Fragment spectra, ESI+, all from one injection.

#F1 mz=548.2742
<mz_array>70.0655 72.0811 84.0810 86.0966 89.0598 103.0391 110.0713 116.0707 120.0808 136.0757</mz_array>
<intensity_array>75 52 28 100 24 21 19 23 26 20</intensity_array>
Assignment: By mass alone: 89.0598 C4H9O2+, 86.0966 C5H12N+, 84.0810 C5H10N+, 72.0811 C4H10N+, 70.0655 C4H8N+. tR 2.4 min.

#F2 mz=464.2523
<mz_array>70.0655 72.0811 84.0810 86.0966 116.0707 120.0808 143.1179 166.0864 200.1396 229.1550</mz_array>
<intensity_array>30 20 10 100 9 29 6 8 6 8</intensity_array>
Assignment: Best ion formula, uncertain: C25H35N3NaO4+. Another ion of the same compound would help confirm this. Estimated probability 0.89. tR 2.5 min.

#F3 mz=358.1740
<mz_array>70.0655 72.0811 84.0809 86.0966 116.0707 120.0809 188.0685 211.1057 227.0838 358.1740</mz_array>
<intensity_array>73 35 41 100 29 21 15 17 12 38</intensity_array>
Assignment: Fragments: 86.0966 C5H12N+, 84.0809 C5H10N+, 70.0655 C4H8N+. Best ion formula, uncertain: C17H25N3NaO4+. Estimated probability 0.64. tR 2.5 min.

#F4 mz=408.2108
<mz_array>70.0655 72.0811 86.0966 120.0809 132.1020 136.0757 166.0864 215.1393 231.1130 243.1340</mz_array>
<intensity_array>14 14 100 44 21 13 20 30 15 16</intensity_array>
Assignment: Fragments: 215.1393 C10H19N2O3+, 166.0864 C9H12NO2+, 132.1020 C6H14NO2+, 86.0966 C5H12N+. [M+H]+ of C20H29N3O6; a weak lead is Ile-Glu-Phe, CCC(C)C(N)C(=O)NC(CCC(=O)O)C(=O)NC(Cc1ccccc1)C(=O)O or something close to it. Estimated probability 0.52. tR 2.5 min.
Candidates for C20H29N3O6 [M+H]+, with the chance of each: Ile-Glu-Phe, CCC(C)C(N)C(=O)NC(CCC(=O)O)C(=O)NC(Cc1ccccc1)C(=O)O 34%; Leu-Glu-Phe, CC(C)CC(N)C(=O)NC(CCC(=O)O)C(=O)NC(Cc1ccccc1)C(=O)O 9%; Glu-Ile-Phe, CCC(C)C(NC(=O)C(N)CCC(=O)O)C(=O)NC(Cc1ccccc1)C(=O)O 4%; something else 53%

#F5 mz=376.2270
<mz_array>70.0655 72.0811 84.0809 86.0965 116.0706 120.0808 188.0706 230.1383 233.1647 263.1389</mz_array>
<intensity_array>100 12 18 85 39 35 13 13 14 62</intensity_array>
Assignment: Formula candidates: C17H34N3O4S+ (91% of fragment height). By mass alone: 116.0706 C5H10NO2+, 86.0965 C5H12N+, 84.0809 C5H10N+, 72.0811 C4H10N+, 70.0655 C4H8N+. tR 2.5 min.

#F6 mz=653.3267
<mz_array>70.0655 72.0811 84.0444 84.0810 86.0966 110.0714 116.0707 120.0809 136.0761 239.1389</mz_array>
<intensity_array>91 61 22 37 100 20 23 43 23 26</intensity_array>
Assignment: By mass alone: 116.0707 C5H10NO2+, 86.0966 C5H12N+, 84.0810 C5H10N+, 72.0811 C4H10N+, 70.0655 C4H8N+. tR 2.5 min.

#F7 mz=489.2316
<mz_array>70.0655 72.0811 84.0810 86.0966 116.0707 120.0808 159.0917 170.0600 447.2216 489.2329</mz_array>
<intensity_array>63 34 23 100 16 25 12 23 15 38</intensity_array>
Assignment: Neutral losses: C2H2O to 447.2216. By mass alone: 116.0707 C5H10NO2+, 86.0966 C5H12N+, 84.0810 C5H10N+, 72.0811 C4H10N+, 70.0655 C4H8N+. tR 2.5 min.

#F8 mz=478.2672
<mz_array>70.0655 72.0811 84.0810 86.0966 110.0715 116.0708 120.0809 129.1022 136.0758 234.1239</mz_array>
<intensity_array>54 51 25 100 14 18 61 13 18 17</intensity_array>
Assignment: Ion C23H36N5O6+, likely [M+H]+ of C23H35N5O6; structure open. A better scan would help confirm this. Estimated probability 0.90. tR 2.5 min.
Candidates for C23H35N5O6 [M+H]+, with the chance of each: CC(C)C(NC(=O)C(NC(=O)C(Cc1ccccc1)NC(=O)C(N)CC(N)=O)C(C)C)C(=O)O (in silico) 17%; something else 83%

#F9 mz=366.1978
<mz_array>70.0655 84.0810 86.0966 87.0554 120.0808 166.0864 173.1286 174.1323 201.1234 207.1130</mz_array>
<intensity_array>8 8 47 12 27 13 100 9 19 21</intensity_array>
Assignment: By mass alone: 87.0554 C3H7N2O+, 86.0966 C5H12N+, 84.0810 C5H10N+, 70.0655 C4H8N+. tR 2.5 min.

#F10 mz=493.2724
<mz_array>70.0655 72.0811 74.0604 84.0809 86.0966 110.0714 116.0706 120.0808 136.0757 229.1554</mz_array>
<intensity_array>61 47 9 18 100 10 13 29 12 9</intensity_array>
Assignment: Formula candidates: C26H41N2O5S+ (96% of fragment height). By mass alone: 116.0706 C5H10NO2+, 86.0966 C5H12N+, 84.0809 C5H10N+, 72.0811 C4H10N+, 70.0655 C4H8N+. tR 2.5 min.

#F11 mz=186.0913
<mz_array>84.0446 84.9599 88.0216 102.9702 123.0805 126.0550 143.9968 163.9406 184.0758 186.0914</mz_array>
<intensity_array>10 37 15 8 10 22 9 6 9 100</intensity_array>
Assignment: Best ion formula, uncertain: C12H12NO+. May be an in-source fragment. tR 2.5 min.

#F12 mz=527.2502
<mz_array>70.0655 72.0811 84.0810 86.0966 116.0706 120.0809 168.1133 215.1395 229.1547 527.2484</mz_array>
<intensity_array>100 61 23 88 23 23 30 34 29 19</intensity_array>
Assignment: Ion C25H36N4NaO7+, likely [M+Na]+ of C25H36N4O7; structure open. Another ion of the same compound would help confirm this. Estimated probability 0.78. tR 2.5 min.

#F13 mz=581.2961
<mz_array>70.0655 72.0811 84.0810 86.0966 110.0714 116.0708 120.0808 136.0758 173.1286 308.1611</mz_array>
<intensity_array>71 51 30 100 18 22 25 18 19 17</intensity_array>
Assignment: Best ion formula, uncertain: C29H42N4NaO7+. Another ion of the same compound would help confirm this. Estimated probability 0.76. tR 2.5 min.

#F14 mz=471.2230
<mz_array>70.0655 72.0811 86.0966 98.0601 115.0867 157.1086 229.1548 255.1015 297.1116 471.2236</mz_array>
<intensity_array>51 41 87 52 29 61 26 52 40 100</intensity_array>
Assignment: By mass alone: 115.0867 C5H11N2O+, 86.0966 C5H12N+, 72.0811 C4H10N+, 70.0655 C4H8N+. tR 2.5 min.

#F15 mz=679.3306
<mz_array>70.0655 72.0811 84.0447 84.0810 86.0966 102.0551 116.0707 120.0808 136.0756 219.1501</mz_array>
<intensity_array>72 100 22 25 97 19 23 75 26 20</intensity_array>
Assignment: Best ion formula, uncertain: C31H47N6O11+. A better scan would help confirm this. Estimated probability 0.90. tR 2.5 min.

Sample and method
Sample origin: Mus musculus
Instrument: Q Exactive
Sample: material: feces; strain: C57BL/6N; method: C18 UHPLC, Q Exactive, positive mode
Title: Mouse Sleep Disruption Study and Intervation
